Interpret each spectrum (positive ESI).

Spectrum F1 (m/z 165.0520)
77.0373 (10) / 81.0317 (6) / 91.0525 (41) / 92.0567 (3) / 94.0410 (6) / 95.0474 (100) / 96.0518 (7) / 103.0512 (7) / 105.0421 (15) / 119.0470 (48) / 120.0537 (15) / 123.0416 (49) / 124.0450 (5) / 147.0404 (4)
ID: Mass differences fit C2H2O to 123.0416. Low-mass fragments fit 77.0373 C6H5+. Observed at 21 s.

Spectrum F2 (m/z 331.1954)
72.0807 (22) (C4H10N+) / 84.0445 (22) (C4H6NO+) / 86.0950 (100) (C5H12N+) / 87.0534 (7) (C3H7N2O+) / 87.1006 (6) / 102.0534 (9) (C4H8NO2+) / 110.0217 (10) (C5H4NO2+) / 110.0690 (13) (C5H8N3+) / 118.0837 (13) / 127.0834 (37) / 128.0859 (7) / 129.0611 (6) / 129.1028 (8) / 130.0483 (12) (C5H8NO3+) / 130.0831 (7) / 136.0385 (8) (C7H6NO2+) / 141.0991 (43) / 152.0688 (19) (C8H10NO2+) / 154.0970 (5) / 155.0813 (9) / 156.0716 (6) / 166.0506 (6) / 169.0957 (30) (C8H13N2O2+) / 185.1621 (13) (C10H21N2O+) / 186.1214 (56) (C8H16N3O2+) / 187.1280 (8) / 197.1268 (16) (C10H17N2O2+) / 201.1208 (6) (C9H17N2O3+) / 203.1359 (10) (C9H19N2O3+) / 219.1340 (6) / 225.1192 (5) (C11H17N2O3+) / 227.1337 (8) (C6H19N4O5+) / 242.1477 (9) (C11H20N3O3+ (C3H7NO2 lost)) / 243.1303 (6) (C11H19N2O4+ (C3H8N2O lost)) / 251.1349 (7) (C13H19N2O3+ (CH8N2O2 lost)) / 297.1397 (7)
ID: [M+H]+ of C14H26N4O5; a weak lead is Asn-Val-Val, CC(C)C(NC(=O)C(NC(=O)C(N)CC(N)=O)C(C)C)C(=O)O or something close to it. (p = 0.60). Observed at 55 s.
Structure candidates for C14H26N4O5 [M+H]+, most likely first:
  Asn-Val-Val, CC(C)C(NC(=O)C(NC(=O)C(N)CC(N)=O)C(C)C)C(=O)O 0.60
  other 0.40

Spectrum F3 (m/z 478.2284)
70.0646 (7) (C4H8N+) / 101.0686 (6) / 102.0514 (5) / 116.0702 (4) / 120.0787 (100) (C8H10N+) / 121.0820 (13) / 129.0981 (5) / 147.0760 (4) / 157.0951 (4) (C7H13N2O2+) / 165.1001 (48) (C9H13N2O+) / 166.0985 (5) / 167.0822 (6) / 173.1250 (12) / 186.0865 (8) / 199.0715 (4) / 201.1211 (14) (C9H17N2O3+) / 203.1003 (96) (C8H15N2O4+) / 204.1051 (12) / 209.0892 (5) (C10H13N2O3+) / 215.1349 (4) / 217.0831 (4) (C13H13O3+) / 217.1146 (7) / 230.1103 (4) / 231.1049 (6) (C8H15N4O4+) / 242.0778 (17) (C14H12NO3+) / 244.1260 (4) / 245.0674 (5) (C16H9N2O+) / 248.1356 (5) (C13H18N3O2+) / 258.1450 (6) (C16H20NO2+) / 259.1056 (17) (C14H15N2O3+) / 260.1061 (4) / 276.1326 (19) / 279.1339 (5) (C19H19O2+) / 313.1472 (5) (C13H21N4O5+) / 336.1550 (4) / 476.2725 (9)
ID: Ion C22H32N5O7+, likely [M+H]+ of C22H31N5O7; structure open. (p = 0.89). Observed at 55 s.
Structure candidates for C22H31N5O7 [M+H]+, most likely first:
  NC(=O)CCC(NC(=O)C(N)Cc1ccccc1)C(=O)N1CCCC1C(=O)NC(CO)C(=O)O (in silico) 0.22
  other 0.78

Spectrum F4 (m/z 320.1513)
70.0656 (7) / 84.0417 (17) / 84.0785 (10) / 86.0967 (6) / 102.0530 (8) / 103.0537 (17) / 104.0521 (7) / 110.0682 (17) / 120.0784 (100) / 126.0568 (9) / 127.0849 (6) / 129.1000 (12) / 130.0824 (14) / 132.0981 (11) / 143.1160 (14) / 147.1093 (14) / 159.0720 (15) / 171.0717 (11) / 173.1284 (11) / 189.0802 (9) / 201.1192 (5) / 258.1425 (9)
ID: Low-mass fragments fit 103.0537 C8H7+, 102.0530 C4H8NO2+, 86.0967 C5H12N+, 70.0656 C4H8N+. Observed at 66 s.

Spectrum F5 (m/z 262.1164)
84.0427 (5) (C4H6NO+) / 84.0792 (9) (C5H10N+) / 86.0951 (14) (C5H12N+) / 104.0503 (3) / 115.0527 (6) (C9H7+) / 117.0565 (7) / 129.0966 (3) / 130.0620 (20) / 132.0782 (63) (C9H10N+) / 133.0295 (4) / 133.0815 (7) / 142.0621 (19) / 143.0679 (4) / 144.0779 (77) (C10H10N+) / 145.0806 (5) / 157.0724 (4) / 159.0890 (100) (C10H11N2+) / 160.0744 (6) (C10H10NO+) / 160.0892 (7) / 170.0578 (34) (C11H8NO+ (C2H8N2O2 lost)) / 171.0587 (4) / 203.0784 (6) (C11H11N2O2+ (C2H5NO lost))
ID: [M+H]+ of C13H15N3O3; probably Trp-gly, NC(Cc1c[nH]c2ccccc12)C(=O)NCC(=O)O or a near isomer. (p = 0.88). Observed at 68 s.
Structure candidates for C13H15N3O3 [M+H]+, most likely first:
  Trp-gly, NC(Cc1c[nH]c2ccccc12)C(=O)NCC(=O)O 0.88
  other 0.12

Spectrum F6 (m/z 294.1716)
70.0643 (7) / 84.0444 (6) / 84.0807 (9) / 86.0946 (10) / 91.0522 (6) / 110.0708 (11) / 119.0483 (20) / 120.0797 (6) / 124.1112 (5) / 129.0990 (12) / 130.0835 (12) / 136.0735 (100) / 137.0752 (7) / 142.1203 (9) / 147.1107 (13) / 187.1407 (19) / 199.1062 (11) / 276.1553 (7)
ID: Formula candidates: C13H28NO4S+ (score 0.18, explains 68%). Low-mass fragments fit 124.1112 C8H14N+, 120.0797 C8H10N+, 86.0946 C5H12N+, 84.0807 C5H10N+, 84.0444 C4H6NO+, 70.0643 C4H8N+. Observed at 131 s.

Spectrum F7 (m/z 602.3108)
86.0958 (12) (C5H12N+) / 102.0534 (11) (C4H8NO2+) / 155.0792 (16) (C7H11N2O2+) / 157.0953 (18) (C7H13N2O2+) / 157.1303 (17) / 185.1235 (15) / 187.0686 (21) (C7H11N2O4+) / 187.1035 (26) / 189.1189 (15) / 201.0828 (25) / 214.1165 (36) (C9H16N3O3+) / 215.1365 (10) (C10H19N2O3+) / 229.1526 (100) (C11H21N2O3+) / 230.1571 (13) / 244.0901 (76) / 258.1057 (39) / 260.1606 (14) / 286.1740 (16) / 287.1349 (10) (C16H19N2O3+) / 315.1281 (82) / 315.1626 (26) / 316.1351 (19) / 343.1587 (43) / 343.1944 (10) / 344.1636 (10) / 368.1913 (11) (C16H26N5O5+) / 369.1750 (18) (C16H25N4O6+) / 386.2018 (30) (C16H28N5O6+) / 400.2211 (14) / 414.1965 (38) / 415.2061 (12) / 428.2119 (25) / 499.2855 (24) (C22H39N6O7+) / 527.2776 (22) (C23H39N6O8+ (C2H5NO2 lost)) / 600.2433 (12) / 602.3134 (31) (C25H44N7O10+ (precursor))
ID: Ion C25H44N7O10+, likely [M+H]+ of C25H43N7O10; structure open. Class: Polypeptides. (p = 0.88). Observed at 145 s.

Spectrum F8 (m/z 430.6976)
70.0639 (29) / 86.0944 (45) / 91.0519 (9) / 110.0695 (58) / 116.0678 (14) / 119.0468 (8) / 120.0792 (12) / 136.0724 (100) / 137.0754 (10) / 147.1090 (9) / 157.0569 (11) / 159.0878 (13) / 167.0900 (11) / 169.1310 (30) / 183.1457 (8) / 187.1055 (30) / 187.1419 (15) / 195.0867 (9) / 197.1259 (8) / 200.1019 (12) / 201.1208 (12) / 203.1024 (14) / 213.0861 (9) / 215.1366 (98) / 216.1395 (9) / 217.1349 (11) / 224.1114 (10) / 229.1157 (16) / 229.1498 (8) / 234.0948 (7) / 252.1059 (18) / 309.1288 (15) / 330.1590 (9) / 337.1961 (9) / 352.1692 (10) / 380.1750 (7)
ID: Low-mass fragments fit 120.0792 C8H10N+, 86.0944 C5H12N+, 70.0639 C4H8N+. Observed at 157 s.

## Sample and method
Organism or sample type: Mus musculus
Mass spectrometer: impact
Method: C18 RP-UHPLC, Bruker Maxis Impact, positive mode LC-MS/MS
Tags: GNPS, Metabolomics, mus musculus
